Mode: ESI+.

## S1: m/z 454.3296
104.107	100	C5H14NO+
454.330	32	C22H49NO6P+ (precursor)
86.096	27	C5H12N+
125.000	14	C2H6O4P+
60.081	12	C3H10N+
184.074	12	C5H15NO4P+
383.331	6
401.342	5
71.073	4
95.086	3
81.070	3
93.070	3
98.984	2
69.070	2
57.070	2
121.101	2
Interpretation: Probably LPC O-14:0, C22H48NO6P, as [M+H]+. RT 7.3 min.

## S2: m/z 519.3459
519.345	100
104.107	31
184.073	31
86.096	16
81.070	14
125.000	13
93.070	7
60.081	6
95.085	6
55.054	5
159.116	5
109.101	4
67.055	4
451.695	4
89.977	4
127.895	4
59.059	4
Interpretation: Small ions: 109.101 C8H13+, 104.107 C5H14NO+, 95.085 C7H11+, 93.070 C7H9+, 86.096 C5H12N+, 81.070 C6H9+, 67.055 C5H7+, 60.081 C3H10N+, 55.054 C4H7+. No formula scored well. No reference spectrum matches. RT 7.2 min.

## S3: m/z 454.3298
104.107	100	C5H14NO+
454.329	31	C22H49NO6P+ (precursor)
86.096	27	C5H12N+
125.000	16	C2H6O4P+
184.073	13	C5H15NO4P+
60.081	11	C3H10N+
71.073	4
98.984	2
Interpretation: Probably LPC O-14:0, C22H48NO6P, as [M+H]+. RT 7.1 min.

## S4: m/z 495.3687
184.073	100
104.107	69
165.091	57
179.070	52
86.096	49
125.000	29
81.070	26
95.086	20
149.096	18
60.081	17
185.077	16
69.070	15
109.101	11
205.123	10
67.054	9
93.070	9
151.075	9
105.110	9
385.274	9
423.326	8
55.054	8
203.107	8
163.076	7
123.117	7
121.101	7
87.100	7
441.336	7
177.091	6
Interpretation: Small ions: 123.117 C9H15+, 121.101 C9H13+, 109.101 C8H13+, 104.107 C5H14NO+, 95.086 C7H11+, 93.070 C7H9+, 86.096 C5H12N+, 81.070 C6H9+, 69.070 C5H9+, 67.054 C5H7+, 60.081 C3H10N+, 55.054 C4H7+. No formula scored well. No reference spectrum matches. RT 7.1 min.

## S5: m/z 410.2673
238.253	100	C16H32N+
149.096	84	C10H13O+
410.266	61	C19H41NO6P+ (precursor)
256.264	55	C16H34NO+
392.256	38	C19H39NO5P+ loss of H2O
81.070	31	C6H9+
84.081	26	C5H10N+
69.070	23	C5H9+
67.054	22	C5H7+
95.086	19	C7H11+
55.055	17	C4H7+
121.101	17	C9H13+
93.070	16	C7H9+
107.086	14	C8H11+
109.101	13	C8H13+
150.099	13
97.101	11	C7H13+
98.984	10	H4O4P+
138.022	9
105.070	9	C8H9+
155.011	8	C3H8O5P+
56.050	8	C3H6N+
91.054	8	C7H7+
119.086	7	C9H11+
135.116	6	C10H15+
58.065	6	C3H8N+
70.065	6	C4H8N+
57.070	6	C4H9+
Interpretation: Probably LPE O-14:1, C19H40NO6P, as [M+H]+. RT 7.2 min.

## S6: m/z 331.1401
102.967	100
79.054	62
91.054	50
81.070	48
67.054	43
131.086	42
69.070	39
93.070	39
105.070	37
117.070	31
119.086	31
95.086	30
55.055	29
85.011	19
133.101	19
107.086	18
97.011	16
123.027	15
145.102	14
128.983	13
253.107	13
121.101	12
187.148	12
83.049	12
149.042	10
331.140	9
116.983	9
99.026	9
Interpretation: Candidate ion formulas, none certain: C16H27O3S2+ (100% of fragment height). If C16H27O3S2+: main product ions: 253.107 C14H21S2+, 187.148 C14H19+, 149.042 C9H9S+, 145.102 C11H13+, 133.101 C10H13+, 131.086 C10H11+, 128.983 C5H5S2+, 123.027 C7H7S+, 121.101 C9H13+, 119.086 C9H11+, 117.070 C9H9+, 116.983 C4H5S2+, 107.086 C8H11+, 105.070 C8H9+, 102.967 C3H3S2+, 99.026 C5H7S+, 97.011 C5H5S+, 95.086 C7H11+, 93.070 C7H9+, 91.054 C7H7+, 85.011 C4H5S+, 83.049 C5H7O+, 81.070 C6H9+, 79.054 C6H7+, 69.070 C5H9+, 67.054 C5H7+, 55.055 C4H7+. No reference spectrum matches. RT 7.1 min.

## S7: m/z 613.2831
462.267	100
126.022	83	C2H8NO3S+
480.278	51
498.288	40
337.252	33
209.133	24
319.242	23
516.299	18	C26H46NO7S+ loss of H3NO3S
227.143	18	C16H19O+
199.148	15	C15H19+
159.117	14	C12H15+
95.086	13	C7H11+
213.164	13	C16H21+
119.086	13	C9H11+
157.101	13	C12H13+
107.086	13	C8H11+
208.064	11	C7H14NO4S+
185.133	10	C14H17+
133.101	10	C10H13+
105.070	10	C8H9+
81.070	9	C6H9+
145.101	9	C11H13+
93.070	8	C7H9+
171.117	8	C13H15+
211.149	7	C16H19+
143.086	7	C11H11+
147.118	7	C11H15+
227.177	6
Interpretation: [M+NH4]+ of C26H45NO10S2; a weak lead is 3-Sulfocholyltaurine, CC(CCC(=O)NCCS(=O)(=O)O)C1CCC2C3C(O)CC4CC(OS(=O)(=O)O)CCC4(C)C3CC(O)C12C or something close to it. Class: Steroids and steroid derivatives. RT 7.3 min.
Ranked candidates for C26H45NO10S2 [M+NH4]+: 3-Sulfocholyltaurine, CC(CCC(=O)NCCS(=O)(=O)O)C1CCC2C3C(O)CC4CC(OS(=O)(=O)O)CCC4(C)C3CC(O)C12C 0.26; CC(CCC(=O)NCCS(=O)(=O)O)C1CCC2C3C(OS(=O)(=O)O)CC4CC(O)CCC4(C)C3CC(O)C12C 0.16; none of these 0.58

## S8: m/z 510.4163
151.076	100	C9H11O2+
191.107	55	C12H15O2+
429.337	53	C28H45O3+ loss of C2H11NO2
149.096	36	C10H13O+
81.070	25	C6H9+
205.123	24	C13H17O2+
165.092	23	C10H13O2+
95.086	22	C7H11+
69.070	17	C5H9+
411.329	16
107.085	14	C8H11+
135.080	12	C9H11O+
109.101	10	C8H13+
177.091	9	C11H13O2+
67.054	8	C5H7+
123.117	8	C9H15+
121.101	8	C9H13+
55.054	7	C4H7+
79.055	7	C6H7+
439.323	7
335.098	6
145.102	6	C11H13+
93.070	5	C7H9+
123.082	5
119.085	5	C9H11+
71.049	4	C4H7O+
Interpretation: Tentative composition C30H56NO5+. RT 7.2 min.

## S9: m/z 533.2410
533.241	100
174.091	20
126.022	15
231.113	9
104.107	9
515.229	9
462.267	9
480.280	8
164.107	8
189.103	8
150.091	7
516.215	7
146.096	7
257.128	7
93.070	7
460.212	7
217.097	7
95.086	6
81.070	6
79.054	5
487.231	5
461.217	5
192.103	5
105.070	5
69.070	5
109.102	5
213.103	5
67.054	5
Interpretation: Precursor loses NH3 to 516.215, H2O to 515.229. Small ions: 164.107 C10H14NO+, 146.096 C10H12N+, 109.102 C8H13+, 105.070 C8H9+, 104.107 C5H14NO+, 95.086 C7H11+, 93.070 C7H9+, 81.070 C6H9+, 79.054 C6H7+, 69.070 C5H9+, 67.054 C5H7+. Candidate ion formulas, none certain: C32H32F3N2O2+ (90% of fragment height); C32H34N2NaO4+ (91% of fragment height); C29H33N4O6+ (86% of fragment height). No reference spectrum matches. RT 7.2 min.

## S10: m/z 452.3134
104.107	100	C5H14NO+
452.313	93	C22H47NO6P+ (precursor)
86.096	80	C5H12N+
125.000	52	C2H6O4P+
184.073	31	C5H15NO4P+
60.081	18	C3H10N+
181.026	12	C5H10O5P+
71.073	10
240.099	10	C8H19NO5P+
98.984	6	H4O4P+
81.070	5	C6H9+
55.054	5	C4H7+
95.085	5	C7H11+
149.096	5	C10H13O+
67.054	4	C5H7+
399.324	4
93.070	4
57.034	3
311.258	3
107.085	3
381.315	3
69.070	3
131.086	3
85.029	3
119.086	2
109.102	2
121.101	2
91.054	2
Interpretation: Likely formula C22H46NO6P ([M+H]+, ion C22H47NO6P+). Class: Glycerophospholipids. RT 7.1 min.

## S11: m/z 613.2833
462.267	100
126.022	72	C2H8NO3S+
480.278	57	C22H42NO10+
498.288	38
337.252	33
209.133	24
319.242	19
516.299	19	C26H46NO7S+ loss of H3NO3S
227.143	15	C16H19O+
213.164	13	C16H21+
119.086	13	C9H11+
159.117	13	C12H15+
208.064	12	C7H14NO4S+
199.148	12	C15H19+
95.086	12	C7H11+
157.101	12	C12H13+
145.101	11	C11H13+
81.070	11	C6H9+
105.070	10	C8H9+
107.086	10	C8H11+
133.101	10	C10H13+
227.178	10	C17H23+
183.117	10	C14H15+
93.070	10	C7H9+
185.132	10	C14H17+
149.096	8	C10H13O+
143.086	7	C11H11+
171.117	7	C13H15+
Interpretation: [M+NH4]+ of C26H45NO10S2; a weak lead is 3-Sulfocholyltaurine, CC(CCC(=O)NCCS(=O)(=O)O)C1CCC2C3C(O)CC4CC(OS(=O)(=O)O)CCC4(C)C3CC(O)C12C or something close to it. Class: Steroids and steroid derivatives. RT 7.1 min.
Ranked candidates for C26H45NO10S2 [M+NH4]+: 3-Sulfocholyltaurine, CC(CCC(=O)NCCS(=O)(=O)O)C1CCC2C3C(O)CC4CC(OS(=O)(=O)O)CCC4(C)C3CC(O)C12C 0.26; CC(CCC(=O)NCCS(=O)(=O)O)C1CCC2C3C(OS(=O)(=O)O)CC4CC(O)CCC4(C)C3CC(O)C12C 0.16; none of these 0.58

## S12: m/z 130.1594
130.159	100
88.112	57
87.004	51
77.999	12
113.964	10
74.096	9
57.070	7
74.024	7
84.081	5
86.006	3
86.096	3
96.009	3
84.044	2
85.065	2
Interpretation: The ion is C8H20N+. RT 7.1 min.

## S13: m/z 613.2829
462.267	100
126.022	75	C2H8NO3S+
480.278	58
498.289	37
337.253	34
209.133	23
319.242	22
516.299	18	C26H46NO7S+ loss of H3NO3S
227.143	17	C16H19O+
199.148	15	C15H19+
208.064	14	C7H14NO4S+
157.101	13	C12H13+
159.117	12	C12H15+
145.101	12	C11H13+
213.164	12	C16H21+
149.096	11	C10H13O+
105.070	11	C8H9+
119.086	11	C9H11+
107.086	10	C8H11+
185.132	10	C14H17+
227.179	10	C17H23+
81.070	9	C6H9+
131.086	9	C10H11+
95.086	9	C7H11+
183.117	9	C14H15+
133.101	9	C10H13+
171.117	8	C13H15+
147.117	8	C11H15+
Interpretation: The ion is C26H49N2O10S2+. Class: Steroids and steroid derivatives. RT 7.2 min.

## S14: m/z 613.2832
462.267	100
126.022	79	C2H8NO3S+
480.277	57
498.289	42
337.252	32
209.132	23
319.241	19
516.300	17	C26H46NO7S+ loss of H3NO3S
227.143	16	C16H19O+
157.101	14	C12H13+
208.064	14	C7H14NO4S+
159.117	14	C12H15+
199.148	13	C15H19+
119.086	13	C9H11+
149.096	11	C10H13O+
81.070	11	C6H9+
213.163	11	C16H21+
145.101	11	C11H13+
107.086	11	C8H11+
95.086	10	C7H11+
171.117	10	C13H15+
185.133	10	C14H17+
105.070	10	C8H9+
133.101	9	C10H13+
147.117	8	C11H15+
183.117	8	C14H15+
131.086	8	C10H11+
227.178	8	C17H23+
Interpretation: [M+NH4]+ of C26H45NO10S2; a weak lead is 3-Sulfocholyltaurine, CC(CCC(=O)NCCS(=O)(=O)O)C1CCC2C3C(O)CC4CC(OS(=O)(=O)O)CCC4(C)C3CC(O)C12C or something close to it. Class: Steroids and steroid derivatives. RT 7.2 min.
Ranked candidates for C26H45NO10S2 [M+NH4]+: 3-Sulfocholyltaurine, CC(CCC(=O)NCCS(=O)(=O)O)C1CCC2C3C(O)CC4CC(OS(=O)(=O)O)CCC4(C)C3CC(O)C12C 0.26; CC(CCC(=O)NCCS(=O)(=O)O)C1CCC2C3C(OS(=O)(=O)O)CC4CC(O)CCC4(C)C3CC(O)C12C 0.16; none of these 0.58

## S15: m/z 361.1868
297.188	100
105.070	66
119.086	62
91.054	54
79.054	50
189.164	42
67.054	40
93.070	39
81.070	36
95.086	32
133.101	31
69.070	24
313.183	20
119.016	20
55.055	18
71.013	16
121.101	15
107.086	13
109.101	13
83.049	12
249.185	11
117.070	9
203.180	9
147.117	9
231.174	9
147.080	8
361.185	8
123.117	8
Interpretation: Precursor loses CH4S to 313.183. Small ions: 147.117 C11H15+, 133.101 C10H13+, 123.117 C9H15+, 121.101 C9H13+, 119.086 C9H11+, 117.070 C9H9+, 109.101 C8H13+, 107.086 C8H11+, 105.070 C8H9+, 95.086 C7H11+, 93.070 C7H9+, 91.054 C7H7+, 83.049 C5H7O+, 81.070 C6H9+, 79.054 C6H7+, 71.013 C3H3O2+, 69.070 C5H9+, 67.054 C5H7+, 55.055 C4H7+. Candidate ion formulas, none certain: C18H33O3S2+ (100% of fragment height). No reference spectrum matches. RT 7.2 min.

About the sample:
Organism: Mus musculus
MS platform: Q Exactive
Study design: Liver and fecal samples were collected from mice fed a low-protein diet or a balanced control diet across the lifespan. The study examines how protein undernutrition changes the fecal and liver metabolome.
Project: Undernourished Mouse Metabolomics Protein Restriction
